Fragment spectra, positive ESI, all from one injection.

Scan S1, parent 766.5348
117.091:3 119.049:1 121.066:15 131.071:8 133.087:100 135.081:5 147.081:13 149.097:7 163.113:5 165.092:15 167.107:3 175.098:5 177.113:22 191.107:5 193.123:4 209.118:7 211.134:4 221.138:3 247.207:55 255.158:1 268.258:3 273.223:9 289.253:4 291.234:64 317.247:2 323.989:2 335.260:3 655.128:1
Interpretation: [M+NH4]+ of C39H72O13; a weak lead is CCCCCCCCCc1ccc(OCCOCCOCCOCCOCCOCCOCCOCCOCCOCCOCCOCCO)cc1 or something close to it. Estimated probability 0.53. RT 6.5 min.
Ranked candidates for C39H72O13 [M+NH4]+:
- CCCCCCCCCc1ccc(OCCOCCOCCOCCOCCOCCOCCOCCOCCOCCOCCOCCO)cc1 (36%)
- CCC(C)CCC(CC)c1ccc(OCCOCCOCCOCCOCCOCCOCCOCCOCCOCCOCCOCCO)cc1 (4%)
- CCCCCCC(C)(C)c1ccc(OCCOCCOCCOCCOCCOCCOCCOCCOCCOCCOCCOCCO)cc1 (3%)
- none of these (57%)
Peaks:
- m/z 121.066 C8H9O+
- m/z 131.071 C6H11O3+
- m/z 133.087 C6H13O3+
- m/z 135.081 C9H11O+
- m/z 147.081 C10H11O+
- m/z 149.097 C10H13O+
- m/z 163.113 C11H15O+
- m/z 165.092 C10H13O2+
- m/z 175.098 C8H15O4+
- m/z 177.113 C8H17O4+
- m/z 191.107 C12H15O2+
- m/z 209.118 C12H17O3+
- m/z 247.207 C17H27O+
- m/z 273.223 C19H29O+
- m/z 291.234 C19H31O2+

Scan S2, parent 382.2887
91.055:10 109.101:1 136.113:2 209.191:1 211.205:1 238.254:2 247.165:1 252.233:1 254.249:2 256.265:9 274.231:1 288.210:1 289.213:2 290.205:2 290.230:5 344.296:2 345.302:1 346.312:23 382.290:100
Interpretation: Losses from the precursor: HCl to 346.312. By mass alone: 136.113 C9H14N+, 91.055 C7H7+. Tentative formulas, best first: C23H41ClNO+ 0.09. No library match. RT 5.5 min.

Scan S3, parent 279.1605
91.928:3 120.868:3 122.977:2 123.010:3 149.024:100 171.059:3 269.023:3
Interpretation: Likely formula C16H22O4 ([M+H]+, ion C16H23O4+). Estimated probability 0.74. RT 6.2 min.
Ranked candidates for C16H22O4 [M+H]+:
- Diisobutyl phthalate, CC(C)COC(=O)c1ccccc1C(=O)OCC(C)C (22%)
- Dibutyl phthalate, CCCCOC(=O)c1ccccc1C(=O)OCCCC (5%)
- Octyl hydrogen phthalate, CCCCCCCCOC(=O)c1ccccc1C(=O)O (5%)
- none of these (68%)
Peaks:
- m/z 149.024 C8H5O3+ (loss of C8H18O)

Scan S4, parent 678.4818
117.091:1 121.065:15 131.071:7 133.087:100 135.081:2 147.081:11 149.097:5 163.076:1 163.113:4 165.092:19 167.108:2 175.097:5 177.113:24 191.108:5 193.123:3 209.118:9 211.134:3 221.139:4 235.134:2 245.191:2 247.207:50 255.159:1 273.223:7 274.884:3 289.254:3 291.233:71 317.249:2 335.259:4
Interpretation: [M+NH4]+ of C35H64O11; a weak lead is CCCCCCCCCc1ccc(OCCOCCOCCOCCOCCOCCOCCOCCOCCOCCO)cc1 or something close to it. Class: Phenol ethers. Estimated probability 0.53. RT 6.6 min.
Ranked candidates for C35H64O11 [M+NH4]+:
- CCCCCCCCCc1ccc(OCCOCCOCCOCCOCCOCCOCCOCCOCCOCCO)cc1 (34%)
- CC(C)CC(C)CC(C)c1ccc(OCCOCCOCCOCCOCCOCCOCCOCCOCCOCCO)cc1 (6%)
- CCC(C)CCC(CC)c1ccc(OCCOCCOCCOCCOCCOCCOCCOCCOCCOCCO)cc1 (6%)
- CCCCCCC(C)(C)c1ccc(OCCOCCOCCOCCOCCOCCOCCOCCOCCOCCO)cc1 (4%)
- CC(C)CCCCCCc1ccc(OCCOCCOCCOCCOCCOCCOCCOCCOCCOCCO)cc1 (3%)
- none of these (47%)
Peaks:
- m/z 121.065 C8H9O+
- m/z 131.071 C6H11O3+
- m/z 133.087 C6H13O3+
- m/z 147.081 C10H11O+
- m/z 149.097 C10H13O+
- m/z 165.092 C10H13O2+
- m/z 175.097 C8H15O4+
- m/z 177.113 C8H17O4+
- m/z 191.108 C12H15O2+
- m/z 209.118 C12H17O3+
- m/z 221.139 C10H21O5+
- m/z 247.207 C17H27O+
- m/z 273.223 C19H29O+
- m/z 291.233 C19H31O2+
- m/z 335.259 C21H35O3+

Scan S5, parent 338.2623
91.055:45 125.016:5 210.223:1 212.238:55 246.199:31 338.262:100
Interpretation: Likely formula C21H37ClN ([M]+, ion C21H37ClN+). Estimated probability 0.79. RT 6.6 min.
Ranked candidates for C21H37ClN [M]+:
- benzyl-(chloromethyl)-dodecyl-methylazanium, CCCCCCCCCCCC[N+](C)(CCl)Cc1ccccc1 (30%)
- [chloro(phenyl)methyl]-dodecyl-dimethylazanium, CCCCCCCCCCCC[N+](C)(C)C(Cl)c1ccccc1 (30%)
- none of these (40%)
Peaks:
- m/z 91.055 C7H7+
- m/z 125.016 C7H6Cl+
- m/z 212.238 C14H30N+ (loss of C7H7Cl)
- m/z 246.199 C14H29ClN+ (loss of C7H8)
- m/z 338.262 C21H37ClN+ precursor

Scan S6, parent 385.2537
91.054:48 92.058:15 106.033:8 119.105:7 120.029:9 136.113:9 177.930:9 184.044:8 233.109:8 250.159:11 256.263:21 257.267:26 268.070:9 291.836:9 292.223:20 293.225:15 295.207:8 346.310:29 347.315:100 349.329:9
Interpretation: Best ion formula, uncertain: C20H37N2O3S+. This scan alone may not settle the call. RT 5.5 min.

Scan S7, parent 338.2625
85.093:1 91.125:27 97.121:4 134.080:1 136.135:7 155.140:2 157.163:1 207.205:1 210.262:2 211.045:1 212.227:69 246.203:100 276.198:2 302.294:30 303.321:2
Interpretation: Best ion formula, uncertain: C21H37ClN+. This scan alone may not settle the call. Some main peaks are unassigned, so the spectrum may be mixed. RT 6.0 min.

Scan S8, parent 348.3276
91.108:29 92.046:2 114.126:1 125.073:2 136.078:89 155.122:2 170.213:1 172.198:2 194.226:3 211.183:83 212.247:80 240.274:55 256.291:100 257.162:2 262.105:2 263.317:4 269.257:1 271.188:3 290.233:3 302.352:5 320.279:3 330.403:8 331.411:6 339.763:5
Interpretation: Best ion formula, uncertain: C23H42NO+. This scan alone may not settle the call. Some main peaks are unassigned, so the spectrum may be mixed. RT 5.7 min.

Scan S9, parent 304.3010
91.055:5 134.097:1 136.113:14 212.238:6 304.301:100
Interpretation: Likely formula C21H38N ([M]+, ion C21H38N+). Class: Benzene and substituted derivatives. Estimated probability 0.89. RT 5.8 min.
Ranked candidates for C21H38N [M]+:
- Benzododecinium, CCCCCCCCCCCC[N+](C)(C)Cc1ccccc1 (30%)
- benzyl-dodecan-2-yl-dimethylazanium, CCCCCCCCCCC(C)[N+](C)(C)Cc1ccccc1 (5%)
- none of these (65%)
Peaks:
- m/z 91.055 C7H7+
- m/z 134.097 C9H12N+ (loss of C12H26)
- m/z 136.113 C9H14N+ (loss of C12H24)
- m/z 212.238 C14H30N+ (loss of C7H8)
- m/z 304.301 C21H38N+ precursor

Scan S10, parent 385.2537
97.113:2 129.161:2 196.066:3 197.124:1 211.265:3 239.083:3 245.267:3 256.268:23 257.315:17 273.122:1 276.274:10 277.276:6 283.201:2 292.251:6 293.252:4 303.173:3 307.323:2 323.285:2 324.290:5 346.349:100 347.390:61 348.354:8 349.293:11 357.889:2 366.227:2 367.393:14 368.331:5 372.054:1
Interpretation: Best ion formula, uncertain: C20H37N2O3S+. This scan alone may not settle the call. Some main peaks are unassigned, so the spectrum may be mixed. RT 5.5 min.

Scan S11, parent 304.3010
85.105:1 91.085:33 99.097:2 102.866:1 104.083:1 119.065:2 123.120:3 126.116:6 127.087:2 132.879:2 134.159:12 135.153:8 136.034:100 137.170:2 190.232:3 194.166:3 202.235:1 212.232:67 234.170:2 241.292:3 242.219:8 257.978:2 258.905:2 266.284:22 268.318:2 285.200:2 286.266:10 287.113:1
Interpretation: Best ion formula, uncertain: C21H38N+. Some main peaks are unassigned, so the spectrum may be mixed. RT 5.8 min.

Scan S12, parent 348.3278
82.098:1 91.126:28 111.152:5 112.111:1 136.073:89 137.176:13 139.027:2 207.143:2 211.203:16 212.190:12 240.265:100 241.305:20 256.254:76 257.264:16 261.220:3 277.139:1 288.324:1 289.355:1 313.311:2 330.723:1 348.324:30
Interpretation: Best ion formula, uncertain: C23H42NO+. This scan alone may not settle the call. Some main peaks are unassigned, so the spectrum may be mixed. RT 5.6 min.

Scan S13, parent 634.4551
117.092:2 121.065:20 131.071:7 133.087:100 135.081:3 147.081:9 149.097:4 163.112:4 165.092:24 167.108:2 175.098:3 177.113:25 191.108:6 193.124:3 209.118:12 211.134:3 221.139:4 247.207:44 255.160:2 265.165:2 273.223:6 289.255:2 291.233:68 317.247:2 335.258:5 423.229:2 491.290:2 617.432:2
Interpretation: Tentatively Nonoxynol-9, CCCCCCCCCc1ccc(OCCOCCOCCOCCOCCOCCOCCOCCOCCO)cc1 (C33H60O10, [M+NH4]+). Class: Phenol ethers. Estimated probability 0.52. RT 6.5 min.
Ranked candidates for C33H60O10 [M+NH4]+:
- Nonoxynol-9, CCCCCCCCCc1ccc(OCCOCCOCCOCCOCCOCCOCCOCCOCCO)cc1 (52%)
- CCC(C)CCC(CC)c1ccc(OCCOCCOCCOCCOCCOCCOCCOCCOCCO)cc1 (7%)
- CCC(C)CC(C)(CC)c1ccc(OCCOCCOCCOCCOCCOCCOCCOCCOCCO)cc1 (6%)
- CCCCCCC(C)(C)c1ccc(OCCOCCOCCOCCOCCOCCOCCOCCOCCO)cc1 (5%)
- none of these (30%)
Peaks:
- m/z 121.065 C8H9O+
- m/z 131.071 C6H11O3+
- m/z 133.087 C6H13O3+
- m/z 147.081 C10H11O+
- m/z 163.112 C11H15O+
- m/z 165.092 C10H13O2+
- m/z 177.113 C8H17O4+
- m/z 191.108 C12H15O2+
- m/z 209.118 C12H17O3+
- m/z 221.139 C10H21O5+
- m/z 247.207 C17H27O+
- m/z 273.223 C19H29O+
- m/z 291.233 C19H31O2+

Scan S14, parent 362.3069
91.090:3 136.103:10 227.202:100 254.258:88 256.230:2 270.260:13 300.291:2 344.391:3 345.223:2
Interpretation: The ion is C23H40NO2+. RT 5.4 min.

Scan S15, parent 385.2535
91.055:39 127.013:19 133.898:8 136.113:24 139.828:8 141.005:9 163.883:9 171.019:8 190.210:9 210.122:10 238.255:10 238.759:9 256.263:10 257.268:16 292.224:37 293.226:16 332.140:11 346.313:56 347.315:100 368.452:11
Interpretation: Best ion formula, uncertain: C20H37N2O3S+. This scan alone may not settle the call. RT 5.4 min.

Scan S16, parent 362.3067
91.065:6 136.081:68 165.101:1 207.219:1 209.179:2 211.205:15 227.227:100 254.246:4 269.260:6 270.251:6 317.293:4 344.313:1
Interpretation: Best ion formula, uncertain: C23H40NO2+. Some main peaks are unassigned, so the spectrum may be mixed. RT 5.7 min.

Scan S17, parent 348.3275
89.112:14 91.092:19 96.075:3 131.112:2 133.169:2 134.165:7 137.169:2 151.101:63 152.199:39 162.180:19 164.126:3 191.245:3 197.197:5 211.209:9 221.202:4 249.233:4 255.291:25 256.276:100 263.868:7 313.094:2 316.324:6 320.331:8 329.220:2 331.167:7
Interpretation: Best ion formula, uncertain: C23H42NO+. Some main peaks are unassigned, so the spectrum may be mixed. RT 6.6 min.

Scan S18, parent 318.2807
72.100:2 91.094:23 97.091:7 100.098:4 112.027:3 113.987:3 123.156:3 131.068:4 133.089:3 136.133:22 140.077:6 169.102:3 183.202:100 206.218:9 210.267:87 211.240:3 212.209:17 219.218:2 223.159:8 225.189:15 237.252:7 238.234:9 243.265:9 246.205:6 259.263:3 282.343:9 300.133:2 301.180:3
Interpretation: Best ion formula, uncertain: C21H36NO+. This scan alone may not settle the call. Some main peaks are unassigned, so the spectrum may be mixed. RT 5.5 min.

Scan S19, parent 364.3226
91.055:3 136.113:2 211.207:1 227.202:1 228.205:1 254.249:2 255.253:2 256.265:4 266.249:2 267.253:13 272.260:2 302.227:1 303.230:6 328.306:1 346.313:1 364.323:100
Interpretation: The ion is C23H42NO2+. RT 5.5 min.

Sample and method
Organism or sample type: Homo sapiens
MS platform: LTQ Orbitrap Velos
Run details: treatment: GFP plasmid; strain: HEK293T; material: cells; time: 48 h
Title: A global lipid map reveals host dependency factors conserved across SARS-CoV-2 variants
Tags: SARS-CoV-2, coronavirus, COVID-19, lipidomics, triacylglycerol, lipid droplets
